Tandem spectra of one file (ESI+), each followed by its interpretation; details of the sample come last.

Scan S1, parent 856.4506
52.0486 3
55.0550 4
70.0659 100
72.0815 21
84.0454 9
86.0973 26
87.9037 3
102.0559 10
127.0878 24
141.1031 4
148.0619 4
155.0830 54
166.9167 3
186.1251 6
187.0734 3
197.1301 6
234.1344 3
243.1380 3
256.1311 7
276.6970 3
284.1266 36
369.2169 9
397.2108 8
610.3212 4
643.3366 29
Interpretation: Low-mass fragments fit 72.0815 C4H10N+, 70.0659 C4H8N+. No formula scored well. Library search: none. RT 4.0 min.

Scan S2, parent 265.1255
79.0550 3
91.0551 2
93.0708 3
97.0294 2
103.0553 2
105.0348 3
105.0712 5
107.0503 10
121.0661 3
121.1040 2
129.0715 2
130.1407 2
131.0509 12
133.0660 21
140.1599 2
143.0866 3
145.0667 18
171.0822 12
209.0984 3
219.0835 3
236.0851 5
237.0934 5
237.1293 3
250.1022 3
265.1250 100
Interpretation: The ion at 133.0660 would be the monomer if this is a proton-bound dimer. Mass differences fit CO to 237.1293, C2H4 to 237.0934, C2H6O to 219.0835. No formula scored well. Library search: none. RT 4.1 min.

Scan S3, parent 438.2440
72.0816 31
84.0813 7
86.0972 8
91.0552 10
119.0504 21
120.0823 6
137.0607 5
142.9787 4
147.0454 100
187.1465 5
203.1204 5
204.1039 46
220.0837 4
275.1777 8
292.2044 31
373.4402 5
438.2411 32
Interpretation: Low-mass fragments fit 84.0813 C5H10N+, 72.0816 C4H10N+. No formula scored well. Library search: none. RT 4.1 min.

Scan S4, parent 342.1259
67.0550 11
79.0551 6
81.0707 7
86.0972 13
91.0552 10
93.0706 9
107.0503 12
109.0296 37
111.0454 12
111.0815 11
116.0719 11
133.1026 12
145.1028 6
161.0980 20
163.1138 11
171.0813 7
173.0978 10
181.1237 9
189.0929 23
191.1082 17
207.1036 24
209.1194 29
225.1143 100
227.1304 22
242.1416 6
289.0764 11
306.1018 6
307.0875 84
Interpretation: Mass differences fit H2O + NH3 to 307.0875. Low-mass fragments fit 93.0706 C7H9+, 86.0972 C5H12N+, 67.0550 C5H7+. No formula scored well. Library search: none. RT 4.0 min.

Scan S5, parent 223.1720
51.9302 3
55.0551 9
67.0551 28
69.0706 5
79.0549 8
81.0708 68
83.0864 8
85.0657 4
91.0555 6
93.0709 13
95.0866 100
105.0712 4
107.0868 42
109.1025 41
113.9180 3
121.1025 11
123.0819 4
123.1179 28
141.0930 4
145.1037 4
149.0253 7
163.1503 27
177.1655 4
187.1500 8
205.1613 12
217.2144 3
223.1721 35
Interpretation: Mass differences fit H2O to 205.1613, C2H4O2 to 163.1503. No formula scored well. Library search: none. RT 4.1 min.

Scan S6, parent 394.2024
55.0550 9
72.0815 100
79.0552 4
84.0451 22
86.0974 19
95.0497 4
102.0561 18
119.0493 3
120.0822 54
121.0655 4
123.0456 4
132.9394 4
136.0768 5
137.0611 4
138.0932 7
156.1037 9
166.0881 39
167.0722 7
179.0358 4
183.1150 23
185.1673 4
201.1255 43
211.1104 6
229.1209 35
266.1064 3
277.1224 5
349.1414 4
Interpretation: Low-mass fragments fit 84.0451 C4H6NO+, 72.0815 C4H10N+. No formula scored well. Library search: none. RT 4.0 min.

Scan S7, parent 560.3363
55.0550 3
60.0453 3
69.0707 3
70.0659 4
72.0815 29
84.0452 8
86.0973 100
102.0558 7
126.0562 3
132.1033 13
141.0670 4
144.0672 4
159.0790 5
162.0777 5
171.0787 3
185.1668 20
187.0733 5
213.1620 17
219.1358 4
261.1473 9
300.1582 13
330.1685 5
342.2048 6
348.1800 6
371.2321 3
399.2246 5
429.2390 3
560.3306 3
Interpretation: Low-mass fragments fit 84.0452 C4H6NO+, 72.0815 C4H10N+. No formula scored well. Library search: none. RT 4.0 min.

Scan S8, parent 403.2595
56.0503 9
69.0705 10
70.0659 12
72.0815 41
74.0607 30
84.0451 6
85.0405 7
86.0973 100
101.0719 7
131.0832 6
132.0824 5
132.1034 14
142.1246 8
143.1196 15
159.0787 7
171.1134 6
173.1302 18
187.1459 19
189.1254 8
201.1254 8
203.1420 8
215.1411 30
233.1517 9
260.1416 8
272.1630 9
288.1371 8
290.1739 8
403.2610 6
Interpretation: Low-mass fragments fit 84.0451 C4H6NO+, 74.0607 C3H8NO+, 72.0815 C4H10N+, 70.0659 C4H8N+, 69.0705 C5H9+. No formula scored well. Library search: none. RT 4.0 min.

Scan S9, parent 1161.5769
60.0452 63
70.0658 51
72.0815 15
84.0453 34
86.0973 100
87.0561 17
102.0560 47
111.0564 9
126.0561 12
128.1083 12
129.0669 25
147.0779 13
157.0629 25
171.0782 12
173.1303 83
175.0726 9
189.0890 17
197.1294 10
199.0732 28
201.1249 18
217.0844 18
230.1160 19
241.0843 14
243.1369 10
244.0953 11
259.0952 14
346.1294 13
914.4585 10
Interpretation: Low-mass fragments fit 72.0815 C4H10N+, 70.0658 C4H8N+. No formula scored well. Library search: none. RT 3.9 min.

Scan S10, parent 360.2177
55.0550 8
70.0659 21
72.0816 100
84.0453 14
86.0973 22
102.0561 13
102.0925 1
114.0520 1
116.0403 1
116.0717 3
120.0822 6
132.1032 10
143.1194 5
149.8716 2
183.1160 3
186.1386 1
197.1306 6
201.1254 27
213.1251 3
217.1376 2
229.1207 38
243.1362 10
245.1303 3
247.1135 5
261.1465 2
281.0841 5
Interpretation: Tentative composition C21H30NO4+. This spectrum alone may not be enough to confirm it. (p = 0.63). RT 3.9 min.
Fragment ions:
  55.0550 C4H7+
  70.0659 C4H8N+
  72.0816 C4H10N+
  84.0453 C4H6NO+
  86.0973 C5H12N+

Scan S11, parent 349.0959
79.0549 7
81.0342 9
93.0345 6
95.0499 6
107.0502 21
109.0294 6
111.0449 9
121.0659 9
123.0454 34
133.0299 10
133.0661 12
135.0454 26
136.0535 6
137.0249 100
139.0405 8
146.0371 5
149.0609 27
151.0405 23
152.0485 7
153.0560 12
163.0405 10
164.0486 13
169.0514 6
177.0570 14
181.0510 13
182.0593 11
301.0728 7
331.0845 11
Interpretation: Mass differences fit H2O to 331.0845. Low-mass fragments fit 81.0342 C5H5O+, 79.0549 C6H7+. No formula scored well. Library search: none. RT 4.0 min.

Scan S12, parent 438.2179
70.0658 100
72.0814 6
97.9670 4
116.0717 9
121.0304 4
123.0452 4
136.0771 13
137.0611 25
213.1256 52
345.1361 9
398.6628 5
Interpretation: Low-mass fragments fit 72.0814 C4H10N+, 70.0658 C4H8N+. No formula scored well. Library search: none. RT 3.9 min.

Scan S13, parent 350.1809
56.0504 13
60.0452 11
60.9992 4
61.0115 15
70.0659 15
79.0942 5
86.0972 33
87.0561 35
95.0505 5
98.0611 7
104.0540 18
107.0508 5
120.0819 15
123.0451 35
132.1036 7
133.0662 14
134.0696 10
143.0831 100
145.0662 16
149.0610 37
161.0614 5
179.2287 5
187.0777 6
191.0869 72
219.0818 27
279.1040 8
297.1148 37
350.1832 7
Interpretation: Low-mass fragments fit 87.0561 C3H7N2O+, 86.0972 C5H12N+, 70.0659 C4H8N+. No formula scored well. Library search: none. RT 3.9 min.

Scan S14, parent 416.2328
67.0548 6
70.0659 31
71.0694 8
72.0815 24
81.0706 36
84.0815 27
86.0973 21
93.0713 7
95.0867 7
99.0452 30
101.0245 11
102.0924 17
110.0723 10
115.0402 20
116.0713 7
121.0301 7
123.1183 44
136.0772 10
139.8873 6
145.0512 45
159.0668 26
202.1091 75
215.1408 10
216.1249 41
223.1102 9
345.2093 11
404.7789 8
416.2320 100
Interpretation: Low-mass fragments fit 116.0713 C5H10NO2+, 84.0815 C5H10N+, 81.0706 C6H9+, 72.0815 C4H10N+, 70.0659 C4H8N+, 67.0548 C5H7+. No formula scored well. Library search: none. RT 4.0 min.

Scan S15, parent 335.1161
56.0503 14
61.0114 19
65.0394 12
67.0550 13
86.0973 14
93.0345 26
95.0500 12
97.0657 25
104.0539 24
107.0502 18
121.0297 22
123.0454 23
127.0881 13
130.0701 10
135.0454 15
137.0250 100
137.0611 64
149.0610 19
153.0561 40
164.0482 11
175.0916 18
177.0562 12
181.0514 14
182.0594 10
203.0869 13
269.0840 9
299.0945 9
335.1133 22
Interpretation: Low-mass fragments fit 67.0550 C5H7+, 65.0394 C5H5+, 56.0503 C3H6N+. No formula scored well. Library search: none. RT 4.0 min.

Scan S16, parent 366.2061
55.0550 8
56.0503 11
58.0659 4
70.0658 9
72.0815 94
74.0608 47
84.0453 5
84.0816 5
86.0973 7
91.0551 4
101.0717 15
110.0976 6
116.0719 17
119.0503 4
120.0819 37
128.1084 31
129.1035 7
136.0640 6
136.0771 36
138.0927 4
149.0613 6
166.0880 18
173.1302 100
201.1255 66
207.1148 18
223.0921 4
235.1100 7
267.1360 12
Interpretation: Low-mass fragments fit 101.0717 C4H9N2O+, 84.0816 C5H10N+, 74.0608 C3H8NO+, 72.0815 C4H10N+, 70.0658 C4H8N+, 56.0503 C3H6N+, 55.0550 C4H7+. No formula scored well. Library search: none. RT 3.9 min.

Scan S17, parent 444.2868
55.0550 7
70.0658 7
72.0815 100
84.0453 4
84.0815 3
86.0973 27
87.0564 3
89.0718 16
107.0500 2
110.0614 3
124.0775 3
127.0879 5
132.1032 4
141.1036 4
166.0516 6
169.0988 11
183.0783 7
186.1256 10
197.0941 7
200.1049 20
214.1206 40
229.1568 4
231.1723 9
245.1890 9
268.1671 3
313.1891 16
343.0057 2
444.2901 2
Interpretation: Low-mass fragments fit 72.0815 C4H10N+, 70.0658 C4H8N+, 55.0550 C4H7+. No formula scored well. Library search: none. RT 4.1 min.

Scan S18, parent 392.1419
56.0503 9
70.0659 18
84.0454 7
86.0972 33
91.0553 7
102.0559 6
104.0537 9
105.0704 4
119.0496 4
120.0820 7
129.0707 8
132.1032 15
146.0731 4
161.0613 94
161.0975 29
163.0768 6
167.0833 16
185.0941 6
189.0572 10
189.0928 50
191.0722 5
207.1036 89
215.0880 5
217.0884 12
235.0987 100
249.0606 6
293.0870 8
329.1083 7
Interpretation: Low-mass fragments fit 86.0972 C5H12N+, 70.0659 C4H8N+. No formula scored well. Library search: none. RT 3.9 min.

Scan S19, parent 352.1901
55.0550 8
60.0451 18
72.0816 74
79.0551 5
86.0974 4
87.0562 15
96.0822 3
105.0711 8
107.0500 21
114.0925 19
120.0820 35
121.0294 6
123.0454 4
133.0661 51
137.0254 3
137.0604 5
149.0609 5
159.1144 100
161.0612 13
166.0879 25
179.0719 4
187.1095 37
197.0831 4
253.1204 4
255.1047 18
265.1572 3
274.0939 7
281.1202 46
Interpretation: Tentative composition C14H30N3O5S+. This ion alone may not settle the call. (p = 0.61). RT 4.0 min.
Fragment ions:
  55.0550 C4H7+
  60.0451 C2H6NO+
  72.0816 C4H10N+
  79.0551 C6H7+
  87.0562 C3H7N2O+
  107.0500 C7H7O+
  137.0604 C8H9O2+
  187.1095 C11H13N3+•
  255.1047 C13H19O3S+

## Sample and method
Species: Mus musculus
MS platform: Q Exactive
Dataset: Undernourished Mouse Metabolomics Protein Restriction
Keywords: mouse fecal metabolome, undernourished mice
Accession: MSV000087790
